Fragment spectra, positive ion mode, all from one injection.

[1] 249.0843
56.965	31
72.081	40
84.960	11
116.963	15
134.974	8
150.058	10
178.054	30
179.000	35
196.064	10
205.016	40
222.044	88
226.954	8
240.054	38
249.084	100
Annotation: Best ion formula, uncertain: C10H14N2NaO4+. Another ion of the same compound would help confirm this. Much of the strong signal is not assigned to this ion. Retention 0.5 min.

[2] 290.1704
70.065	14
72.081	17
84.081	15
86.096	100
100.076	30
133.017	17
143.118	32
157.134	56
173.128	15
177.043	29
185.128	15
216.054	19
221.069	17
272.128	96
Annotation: Ion C12H24N3O5+, likely [M+H]+ of C12H23N3O5; structure open. Estimated probability 0.77. Retention 0.5 min.
Assigned peaks: 185.128 = C9H17N2O2+ (C3H7NO3 lost); 173.128 = C8H17N2O2+ (C4H7NO3 lost); 157.134 = C8H17N2O+ (C4H7NO4 lost); 143.118 = C7H15N2O+ (C5H9NO4 lost); 100.076 = C5H10NO+ (C7H14N2O4 lost); 86.096 = C5H12N+; 84.081 = C5H10N+; 72.081 = C4H10N+; 70.065 = C4H8N+

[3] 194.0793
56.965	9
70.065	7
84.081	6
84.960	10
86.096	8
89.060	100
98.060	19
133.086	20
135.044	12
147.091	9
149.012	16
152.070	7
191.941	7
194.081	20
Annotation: Best ion formula, uncertain: C8H13NNaO3+. Another ion of the same compound would help confirm this. Estimated probability 0.58. Retention 0.7 min.
Assigned peaks: 194.081 = C8H13NNaO3+ precursor; 152.070 = C8H10NO2+ (H3NaO lost); 135.044 = C8H7O2+ (H6NNaO lost); 98.060 = C5H8NO+ (C3H5NaO2 lost); 89.060 = C4H9O2+ (C4H4NNaO lost); 86.096 = C5H12N+ (C3HNaO3 lost); 84.081 = C5H10N+ (C3H3NaO3 lost); 70.065 = C4H8N+ (C4H5NaO3 lost)

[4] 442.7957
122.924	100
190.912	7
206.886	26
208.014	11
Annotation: Reads as inorganic or metal-containing ion. Estimated probability 0.80. Retention 0.3 min.

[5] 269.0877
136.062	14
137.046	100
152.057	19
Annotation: Likely Inosine, O=c1nc[nH]c2c1ncn2C1OC(CO)C(O)C1O (C10H12N4O5, [M+H]+). Likely class: Purine nucleosides. Estimated probability 0.89. Retention 0.4 min.
Assigned peaks: 137.046 = C5H5N4O+ (piece *n1cnc2c(=O)nc[nH]c21)
Chance of each structure for C10H12N4O5 [M+H]+: Inosine, O=c1nc[nH]c2c1ncn2C1OC(CO)C(O)C1O: 0.89; something else: 0.11

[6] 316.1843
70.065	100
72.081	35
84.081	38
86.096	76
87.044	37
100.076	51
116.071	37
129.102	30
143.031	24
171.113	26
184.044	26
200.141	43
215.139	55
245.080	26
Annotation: Best ion formula, uncertain: C14H26N3O5+. This scan alone may not settle the call. Estimated probability 0.64. Retention 0.6 min.
Assigned peaks: 215.139 = C10H19N2O3+ (C4H7NO2 lost); 171.113 = C8H15N2O2+ (C6H11NO3 lost); 143.031 = C4H5N3O3+•; 129.102 = C6H13N2O+ (C8H13NO4 lost); 116.071 = C5H10NO2+; 100.076 = C5H10NO+; 87.044 = C4H7O2+; 86.096 = C5H12N+; 84.081 = C5H10N+; 72.081 = C4H10N+; 70.065 = C4H8N+

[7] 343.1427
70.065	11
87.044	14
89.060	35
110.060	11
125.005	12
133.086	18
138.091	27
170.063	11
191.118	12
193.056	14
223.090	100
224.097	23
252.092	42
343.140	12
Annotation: Low-mass fragments fit 110.060 C6H8NO+, 89.060 C4H9O2+, 87.044 C4H7O2+, 70.065 C4H8N+. Tentative formulas, best first: C14H23N4O4S+, score 0.11. Retention 0.9 min.

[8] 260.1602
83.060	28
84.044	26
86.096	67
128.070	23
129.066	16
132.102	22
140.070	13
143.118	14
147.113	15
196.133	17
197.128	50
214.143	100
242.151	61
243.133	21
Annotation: Ion C11H22N3O4+, likely [M+H]+ of C11H21N3O4; structure open. Estimated probability 0.97. Retention 0.5 min.
Assigned peaks: 243.133 = C11H19N2O4+ (NH3 lost); 242.151 = C11H20N3O3+ (H2O lost); 197.128 = C10H17N2O2+ (CH5NO2 lost); 147.113 = C6H15N2O2+ (C5H7NO2 lost); 143.118 = C7H15N2O+ (C4H7NO3 lost); 140.070 = C7H10NO2+ (C4H12N2O2 lost); 132.102 = C6H14NO2+ (C5H8N2O2 lost); 129.066 = C5H9N2O2+ (C6H13NO2 lost); 128.070 = C6H10NO2+ (C5H12N2O2 lost); 86.096 = C5H12N+ (C6H10N2O4 lost); 84.044 = C4H6NO+ (C7H16N2O3 lost); 83.060 = C4H7N2+ (C7H15NO4 lost)

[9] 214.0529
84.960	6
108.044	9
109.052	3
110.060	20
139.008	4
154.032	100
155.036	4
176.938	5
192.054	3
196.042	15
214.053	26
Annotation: [M+H]+ of C9H11NO3S; best candidate, uncertain: N-(4-hydroxy-3-methylsulfinylphenyl)acetamide, CC(=O)Nc1ccc(O)c(S(C)=O)c1. Estimated probability 0.65. Retention 0.7 min.
Assigned peaks: 214.053 = C9H12NO3S+ precursor; 196.042 = C9H10NO2S+ (H2O lost); 154.032 = C7H8NOS+ (C2H4O2 lost); 110.060 = C6H8NO+ (C3H4O2S lost); 108.044 = C6H6NO+ (C3H6O2S lost)
Chance of each structure for C9H11NO3S [M+H]+: N-(4-hydroxy-3-methylsulfinylphenyl)acetamide, CC(=O)Nc1ccc(O)c(S(C)=O)c1: 0.65; something else: 0.35

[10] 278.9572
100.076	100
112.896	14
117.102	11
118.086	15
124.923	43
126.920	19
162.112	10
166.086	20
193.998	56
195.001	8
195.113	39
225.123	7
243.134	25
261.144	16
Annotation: Unassigned. Retention 0.3 min.

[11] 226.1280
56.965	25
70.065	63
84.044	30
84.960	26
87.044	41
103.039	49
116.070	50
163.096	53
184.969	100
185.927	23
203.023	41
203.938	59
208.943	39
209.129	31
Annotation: Ion formula C8H20NO6+; adduct and structure open. Retention 0.6 min.

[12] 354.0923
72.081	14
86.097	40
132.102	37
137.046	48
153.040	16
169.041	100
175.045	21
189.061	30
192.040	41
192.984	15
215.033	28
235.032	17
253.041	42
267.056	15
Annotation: Best ion formula, uncertain: C12H22KNNaO7+. Another ion of the same compound would help confirm this. Estimated probability 0.84. Retention 0.3 min.
Assigned peaks: 215.033 = C10H10KNO2+•; 169.041 = C10H10K+ (C2H12NNaO7 lost); 132.102 = C6H14NO2+; 86.097 = C5H12N+; 72.081 = C4H10N+

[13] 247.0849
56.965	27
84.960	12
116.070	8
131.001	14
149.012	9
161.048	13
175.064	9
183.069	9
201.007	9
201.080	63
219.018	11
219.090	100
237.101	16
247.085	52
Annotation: Reads as calcium adduct ion (CaC9H19O5+). Estimated probability 0.80. Retention 0.9 min.

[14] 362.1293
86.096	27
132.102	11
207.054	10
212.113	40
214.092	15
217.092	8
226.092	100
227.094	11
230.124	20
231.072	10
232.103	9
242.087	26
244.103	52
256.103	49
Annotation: Low-mass fragments fit 132.102 C6H14NO2+, 86.096 C5H12N+. Retention 0.4 min.

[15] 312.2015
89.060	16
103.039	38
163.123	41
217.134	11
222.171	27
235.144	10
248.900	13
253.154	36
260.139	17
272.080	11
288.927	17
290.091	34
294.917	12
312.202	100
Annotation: Best ion formula, uncertain: C13H30NO7+. Another ion of the same compound would help confirm this. Retention 0.9 min.

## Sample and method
Species: Homo sapiens
Acquired on: Q Exactive
Study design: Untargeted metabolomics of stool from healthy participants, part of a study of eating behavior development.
Method: C18 RP-UHPLC, Q Exactive, positive mode
Extract: ethanol-water (9:1)
Material: stool
Clinical group: healthy
Study: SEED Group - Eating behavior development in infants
